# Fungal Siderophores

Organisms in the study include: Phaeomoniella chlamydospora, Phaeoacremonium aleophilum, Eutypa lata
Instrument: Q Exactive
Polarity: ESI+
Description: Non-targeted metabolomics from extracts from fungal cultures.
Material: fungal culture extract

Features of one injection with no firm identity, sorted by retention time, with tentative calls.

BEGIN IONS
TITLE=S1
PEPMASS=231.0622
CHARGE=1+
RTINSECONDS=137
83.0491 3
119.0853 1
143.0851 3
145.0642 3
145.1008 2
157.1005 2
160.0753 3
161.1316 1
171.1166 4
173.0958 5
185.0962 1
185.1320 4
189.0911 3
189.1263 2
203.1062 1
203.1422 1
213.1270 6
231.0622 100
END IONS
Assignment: The ion is C11H12NaO4+. This ion alone may not settle the call.

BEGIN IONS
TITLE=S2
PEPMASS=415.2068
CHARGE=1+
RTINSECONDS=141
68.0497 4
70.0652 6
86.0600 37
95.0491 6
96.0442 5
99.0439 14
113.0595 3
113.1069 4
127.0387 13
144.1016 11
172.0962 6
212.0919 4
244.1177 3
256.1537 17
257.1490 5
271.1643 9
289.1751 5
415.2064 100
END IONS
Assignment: Candidate ion formulas, none certain: C19H31N2O8+ 0.72. If right, neutral C19H30N2O8, [M+H]+. Under C19H31N2O8+: fragments: 289.1751 C13H25N2O5+, 271.1643 C13H23N2O4+, 257.1490 C12H21N2O4+, 256.1537 C13H22NO4+, 244.1177 C11H18NO5+, 212.0919 C10H14NO4+, 172.0962 C8H14NO3+, 144.1016 C7H14NO2+, 127.0387 C6H7O3+, 113.1069 C6H13N2+, 113.0595 C6H9O2+, 99.0439 C5H7O2+, 96.0442 C5H6NO+, 95.0491 C6H7O+, 86.0600 C4H8NO+, 70.0652 C4H8N+, 68.0497 C4H6N+.

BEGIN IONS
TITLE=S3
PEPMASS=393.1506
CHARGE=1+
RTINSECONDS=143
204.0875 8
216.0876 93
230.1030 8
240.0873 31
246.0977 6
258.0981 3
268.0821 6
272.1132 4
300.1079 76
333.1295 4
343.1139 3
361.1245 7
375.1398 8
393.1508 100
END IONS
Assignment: Tentatively COC(=O)NC(C(=O)OC)C(O)Cc1c(C)nc2n(C)c3nc[nH]c3c(=O)n12 (C16H20N6O6, [M+H]+).
Peak formulas, by exact mass: 204.0875 C9H10N5O+; 216.0876 C10H10N5O+; 230.1030 C11H12N5O+; 240.0873 C12H10N5O+; 246.0977 C11H12N5O2+; 268.0821 C13H10N5O2+; 300.1079 C14H14N5O3+ (loss of C2H7NO3); 361.1245 C15H17N6O5+ (loss of CH4O); 375.1398 C16H19N6O5+ (loss of H2O); 393.1508 C16H21N6O6+ precursor
Ranked candidates for C16H20N6O6 [M+H]+: COC(=O)NC(C(=O)OC)C(O)Cc1c(C)nc2n(C)c3nc[nH]c3c(=O)n12 67%; COC(=O)NC(CC(O)c1c(C)nc2n(C)c3nc[nH]c3c(=O)n12)C(=O)OC (in silico) 3%; something else 30%

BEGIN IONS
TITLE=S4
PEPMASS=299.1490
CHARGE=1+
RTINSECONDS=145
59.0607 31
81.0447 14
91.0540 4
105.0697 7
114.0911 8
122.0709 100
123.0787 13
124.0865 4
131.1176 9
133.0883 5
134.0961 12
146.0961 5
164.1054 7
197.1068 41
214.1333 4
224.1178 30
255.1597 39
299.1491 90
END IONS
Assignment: Candidate ion formulas, none certain: C16H19N4O2+ 0.25. Precursor loses CO2 to 255.1597, C2H5NO2 to 224.1178. Small ions: 134.0961 C9H12N+, 131.1176 C6H15N2O+, 122.0709 C6H8N3+, 114.0911 C6H12NO+, 105.0697 C8H9+, 81.0447 C4H5N2+, 59.0607 C2H7N2+.

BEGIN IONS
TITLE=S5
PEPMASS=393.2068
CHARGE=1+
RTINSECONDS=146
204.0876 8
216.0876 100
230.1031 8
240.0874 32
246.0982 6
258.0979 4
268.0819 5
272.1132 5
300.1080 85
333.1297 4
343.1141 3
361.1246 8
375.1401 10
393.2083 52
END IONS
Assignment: The ion is C16H34NaO9+. This ion alone may not settle the call. Some main peaks are unassigned, so the spectrum may be mixed.

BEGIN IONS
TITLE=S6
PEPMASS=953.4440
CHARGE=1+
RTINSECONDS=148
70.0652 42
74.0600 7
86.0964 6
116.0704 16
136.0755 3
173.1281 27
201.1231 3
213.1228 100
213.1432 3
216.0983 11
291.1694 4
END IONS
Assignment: Small ions: 173.1281 C8H17N2O2+, 116.0704 C5H10NO2+, 86.0964 C5H12N+, 74.0600 C3H8NO+, 70.0652 C4H8N+. Possible markers: 70.0652 (proline immonium).

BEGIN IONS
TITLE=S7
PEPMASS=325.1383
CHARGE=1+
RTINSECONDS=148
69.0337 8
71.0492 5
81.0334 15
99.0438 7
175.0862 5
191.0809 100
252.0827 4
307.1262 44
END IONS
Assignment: Likely Quinoxalinedione + 2Methyl +, Cc1cc2[nH]c(=O)c(=O)n(CC(O)C(O)C(O)CO)c2cc1C (C15H20N2O6, [M+H]+).
Peak formulas, by exact mass: 69.0337 C4H5O+; 71.0492 C4H7O+; 81.0334 C5H5O+; 99.0438 C5H7O2+; 175.0862 C10H11N2O+; 191.0809 C10H11N2O2+
Ranked candidates for C15H20N2O6 [M+H]+: Quinoxalinedione + 2Methyl +, Cc1cc2[nH]c(=O)c(=O)n(CC(O)C(O)C(O)CO)c2cc1C 84%; something else 16%

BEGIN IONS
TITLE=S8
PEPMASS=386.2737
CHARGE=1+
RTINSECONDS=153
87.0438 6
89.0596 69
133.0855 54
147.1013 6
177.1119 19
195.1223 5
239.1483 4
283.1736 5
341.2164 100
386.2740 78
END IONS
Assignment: Precursor loses C2H7N to 341.2164. Small ions: 147.1013 C7H15O3+, 133.0855 C6H13O3+, 89.0596 C4H9O2+, 87.0438 C4H7O2+. Possible markers: 133.0855 (polyethylene glycol unit), 89.0596 (polyethylene glycol unit).

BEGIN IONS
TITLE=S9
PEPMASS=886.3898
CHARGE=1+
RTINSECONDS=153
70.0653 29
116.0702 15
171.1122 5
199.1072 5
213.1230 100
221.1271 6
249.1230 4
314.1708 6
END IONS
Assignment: Small ions: 171.1122 C8H15N2O2+, 116.0702 C5H10NO2+, 70.0653 C4H8N+. Possible markers: 70.0653 (proline immonium).

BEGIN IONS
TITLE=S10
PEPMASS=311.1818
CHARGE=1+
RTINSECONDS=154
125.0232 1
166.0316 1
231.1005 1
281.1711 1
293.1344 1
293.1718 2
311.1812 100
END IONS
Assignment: Ion formula probably C15H28NaO5+.

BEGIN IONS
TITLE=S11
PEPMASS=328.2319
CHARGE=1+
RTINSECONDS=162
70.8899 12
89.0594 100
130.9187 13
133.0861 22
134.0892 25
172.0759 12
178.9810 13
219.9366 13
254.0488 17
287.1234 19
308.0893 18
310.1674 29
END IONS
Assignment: The ion is C14H34NO7+. A better scan would help confirm this.

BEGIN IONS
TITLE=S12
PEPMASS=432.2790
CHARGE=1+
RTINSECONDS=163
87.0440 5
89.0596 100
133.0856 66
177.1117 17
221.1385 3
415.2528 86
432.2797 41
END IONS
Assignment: Likely Nonaethylene glycol, OCCOCCOCCOCCOCCOCCOCCOCCOCCO (C18H38O10, [M+NH4]+).
Peak formulas, by exact mass: 87.0440 C4H7O2+; 89.0596 C4H9O2+; 133.0856 C6H13O3+; 177.1117 C8H17O4+; 415.2528 C18H39O10+ (loss of NH3); 432.2797 C18H42NO10+ precursor
Ranked candidates for C18H38O10 [M+NH4]+: Nonaethylene glycol, OCCOCCOCCOCCOCCOCCOCCOCCOCCO 88%; something else 12%

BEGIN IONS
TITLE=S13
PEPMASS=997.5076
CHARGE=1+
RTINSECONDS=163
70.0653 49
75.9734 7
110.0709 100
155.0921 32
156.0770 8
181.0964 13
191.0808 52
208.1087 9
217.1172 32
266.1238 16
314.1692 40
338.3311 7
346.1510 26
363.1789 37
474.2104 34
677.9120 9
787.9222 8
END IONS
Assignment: C46H69N12O13+; most likely C46H68N12O13 as [M+H]+. No structure assigned.
Peak formulas, by exact mass: 70.0653 C4H8N+; 110.0709 C5H8N3+; 155.0921 C6H11N4O+; 156.0770 C6H10N3O2+; 181.0964 C9H13N2O2+; 191.0808 C10H11N2O2+; 217.1172 C9H17N2O4+; 314.1692 C12H22N6O4+•; 474.2104 C25H32NO8+

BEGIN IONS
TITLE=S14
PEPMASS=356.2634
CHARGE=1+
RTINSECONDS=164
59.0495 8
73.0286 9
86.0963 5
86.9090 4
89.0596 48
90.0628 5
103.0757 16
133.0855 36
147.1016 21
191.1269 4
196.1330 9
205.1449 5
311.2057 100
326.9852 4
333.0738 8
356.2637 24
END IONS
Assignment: Ion formula probably C16H38NO7+.
Peak formulas, by exact mass: 59.0495 C3H7O+; 73.0286 C3H5O2+; 89.0596 C4H9O2+; 103.0757 C5H11O2+; 133.0855 C6H13O3+; 147.1016 C7H15O3+; 191.1269 C9H19O4+; 311.2057 C14H31O7+ (loss of C2H7N); 356.2637 C16H38NO7+ precursor

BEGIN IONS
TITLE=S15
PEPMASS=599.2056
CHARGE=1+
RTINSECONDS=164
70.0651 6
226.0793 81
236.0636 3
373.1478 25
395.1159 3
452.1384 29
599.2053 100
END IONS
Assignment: C25H32N6NaO10+; most likely C25H32N6O10 as [M+Na]+. No structure assigned. This ion alone may not settle the call.
Peak formulas, by exact mass: 70.0651 C4H8N+; 226.0793 C7H13N3NaO4+; 452.1384 C16H23N5NaO9+; 599.2053 C25H32N6NaO10+ precursor

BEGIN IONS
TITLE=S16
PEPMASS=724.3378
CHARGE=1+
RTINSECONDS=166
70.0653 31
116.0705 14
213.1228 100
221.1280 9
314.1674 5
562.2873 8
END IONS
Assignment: Small ions: 116.0705 C5H10NO2+, 70.0653 C4H8N+. Possible markers: 70.0653 (proline immonium).

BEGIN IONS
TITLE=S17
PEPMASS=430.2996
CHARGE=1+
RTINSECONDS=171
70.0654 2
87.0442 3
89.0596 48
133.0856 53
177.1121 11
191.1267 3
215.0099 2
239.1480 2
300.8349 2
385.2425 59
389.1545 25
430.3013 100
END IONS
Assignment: Ion formula probably C19H44NO9+.
Peak formulas, by exact mass: 87.0442 C4H7O2+; 89.0596 C4H9O2+; 133.0856 C6H13O3+; 177.1121 C8H17O4+; 191.1267 C9H19O4+; 385.2425 C17H37O9+ (loss of C2H7N); 430.3013 C19H44NO9+ precursor
Ranked candidates for C19H40O9 [M+NH4]+: CC(C)OCCOCCOCCOCCOCCOCCOCCOCCO 12%; CCCOCCOCCOCCOCCOCCOCCOCCOCCO 4%; something else 84%

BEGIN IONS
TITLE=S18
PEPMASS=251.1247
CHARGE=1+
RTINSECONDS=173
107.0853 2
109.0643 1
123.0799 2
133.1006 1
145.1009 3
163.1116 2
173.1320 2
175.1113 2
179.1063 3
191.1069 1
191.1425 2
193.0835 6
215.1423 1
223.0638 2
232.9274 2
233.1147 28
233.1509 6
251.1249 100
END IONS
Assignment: C12H20NaO4+; most likely C12H20O4 as [M+Na]+. No structure assigned.
Peak formulas, by exact mass: 107.0853 C8H11+; 123.0799 C8H11O+; 145.1009 C11H13+; 163.1116 C11H15O+ (loss of CH5NaO3); 175.1113 C12H15O+ (loss of H5NaO3); 179.1063 C11H15O2+ (loss of CH5NaO2); 193.0835 C9H14NaO3+ (loss of C3H6O); 233.1147 C12H18NaO3+ (loss of H2O); 251.1249 C12H20NaO4+ precursor

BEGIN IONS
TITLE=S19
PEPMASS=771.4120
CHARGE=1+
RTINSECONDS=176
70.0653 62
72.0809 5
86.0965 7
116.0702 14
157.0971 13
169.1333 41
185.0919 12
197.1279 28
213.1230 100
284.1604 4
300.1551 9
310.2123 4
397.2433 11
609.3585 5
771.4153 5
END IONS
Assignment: C35H59N6O13+; most likely C35H58N6O13 as [M+H]+. No structure assigned. A better scan would help confirm this.
Peak formulas, by exact mass: 70.0653 C4H8N+; 72.0809 C4H10N+; 86.0965 C5H12N+; 116.0702 C5H10NO2+; 157.0971 C7H13N2O2+; 169.1333 C9H17N2O+; 185.0919 C8H13N2O3+; 197.1279 C10H17N2O2+; 213.1230 C10H17N2O3+; 300.1551 C13H22N3O5+; 310.2123 C16H28N3O3+; 771.4153 C35H59N6O13+ precursor
Ranked candidates for C35H58N6O13 [M+H]+: CC(=CC(=O)N(O)CCCC1N=C(O)C(CCCN(O)C(=O)C=C(C)CCOC(=O)C(CCCN(O)C(=O)C=C(C)CCO)[N+](C)(C)[O-])N=C1O)CCO (in silico) 14%; CC(=O)NC(CCCN(O)C(=O)C=C(C)CCO)C(=O)OCCC(C)CC(=O)N(O)CCCC1N=C(O)C(CCCN(O)C(=O)C=C(C)CCO)N=C1O (in silico) 3%; something else 83%

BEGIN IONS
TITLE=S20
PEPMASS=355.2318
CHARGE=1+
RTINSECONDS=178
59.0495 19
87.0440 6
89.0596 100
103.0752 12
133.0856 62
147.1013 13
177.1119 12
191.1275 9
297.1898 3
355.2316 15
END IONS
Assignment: Tentatively COCCOCCOCCOCCOCCOCCOCCCO or a related isomer (C16H34O8, [M+H]+). Likely class: Organooxygen compounds.
Peak formulas, by exact mass: 59.0495 C3H7O+; 87.0440 C4H7O2+; 89.0596 C4H9O2+; 103.0752 C5H11O2+; 133.0856 C6H13O3+; 147.1013 C7H15O3+; 177.1119 C8H17O4+; 191.1275 C9H19O4+; 355.2316 C16H35O8+ precursor
Ranked candidates for C16H34O8 [M+H]+: COCCOCCOCCOCCOCCOCCOCCOC 23%; COCCOCCOCCOCCOCCOCCOCCCO 5%; something else 72%

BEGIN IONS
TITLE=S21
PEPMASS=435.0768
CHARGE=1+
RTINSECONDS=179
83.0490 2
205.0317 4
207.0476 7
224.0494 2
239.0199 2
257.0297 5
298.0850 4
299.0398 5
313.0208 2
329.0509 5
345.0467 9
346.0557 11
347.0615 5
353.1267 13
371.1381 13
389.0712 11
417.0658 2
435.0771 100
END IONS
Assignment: Ion formula probably C20H20ClN2O5S+.
Peak formulas, by exact mass: 83.0490 C5H7O+; 205.0317 C11H9O2S+; 207.0476 C11H11O2S+; 299.0398 C16H12ClN2S+; 329.0509 C17H14ClN2OS+; 389.0712 C19H18ClN2O3S+ (loss of CH2O2); 417.0658 C20H18ClN2O4S+ (loss of H2O); 435.0771 C20H20ClN2O5S+ precursor

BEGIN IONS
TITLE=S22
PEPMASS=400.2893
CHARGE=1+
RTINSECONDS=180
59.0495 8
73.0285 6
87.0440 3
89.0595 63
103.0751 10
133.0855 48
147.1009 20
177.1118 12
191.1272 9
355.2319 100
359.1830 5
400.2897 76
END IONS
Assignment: Ion formula probably C18H42NO8+.
Peak formulas, by exact mass: 59.0495 C3H7O+; 73.0285 C3H5O2+; 89.0595 C4H9O2+; 103.0751 C5H11O2+; 133.0855 C6H13O3+; 147.1009 C7H15O3+; 177.1118 C8H17O4+; 191.1272 C9H19O4+; 355.2319 C16H35O8+ (loss of C2H7N); 400.2897 C18H42NO8+ precursor

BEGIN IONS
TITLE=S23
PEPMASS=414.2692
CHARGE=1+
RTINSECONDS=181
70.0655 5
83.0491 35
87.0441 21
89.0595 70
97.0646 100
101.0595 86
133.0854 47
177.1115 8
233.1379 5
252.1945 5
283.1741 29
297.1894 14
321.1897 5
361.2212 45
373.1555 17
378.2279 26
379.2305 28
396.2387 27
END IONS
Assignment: Candidate ion formulas, none certain: C18H40NO9+ 0.74. Under C18H40NO9+: peaks explained: 361.2212 C18H33O7+, 321.1897 C15H29O7+, 297.1894 C13H29O7+, 283.1741 C12H27O7+, 252.1945 C15H26NO2+, 177.1115 C8H17O4+, 133.0854 C6H13O3+, 101.0595 C5H9O2+, 97.0646 C6H9O+, 89.0595 C4H9O2+, 87.0441 C4H7O2+, 83.0491 C5H7O+.

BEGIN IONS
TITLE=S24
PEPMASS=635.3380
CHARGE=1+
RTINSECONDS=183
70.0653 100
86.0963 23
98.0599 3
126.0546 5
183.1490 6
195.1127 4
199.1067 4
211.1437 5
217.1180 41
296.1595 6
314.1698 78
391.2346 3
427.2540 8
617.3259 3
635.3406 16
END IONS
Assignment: C30H47N6O9+; most likely C30H46N6O9 as [M+H]+. No structure assigned.
Peak formulas, by exact mass: 70.0653 C4H8N+; 86.0963 C5H12N+; 126.0546 C6H8NO2+; 183.1490 C10H19N2O+; 199.1067 C9H15N2O3+; 211.1437 C11H19N2O2+; 217.1180 C9H17N2O4+; 296.1595 C14H22N3O4+; 314.1698 C14H24N3O5+; 427.2540 C20H35N4O6+; 635.3406 C30H47N6O9+ precursor
Ranked candidates for C30H46N6O9 [M+H]+: CC(C)CC(NC(=O)C1CCCN1C(=O)C1CCC(=O)N1)C(=O)N1CCCC1C(=O)N1CCCC1C(=O)NC(C(=O)O)C(C)O (in silico) 12%; something else 88%

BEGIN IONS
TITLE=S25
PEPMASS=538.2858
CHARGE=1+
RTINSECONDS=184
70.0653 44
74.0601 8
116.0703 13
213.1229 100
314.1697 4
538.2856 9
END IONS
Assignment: Small ions: 116.0703 C5H10NO2+, 74.0601 C3H8NO+, 70.0653 C4H8N+. Possible markers: 70.0653 (proline immonium).
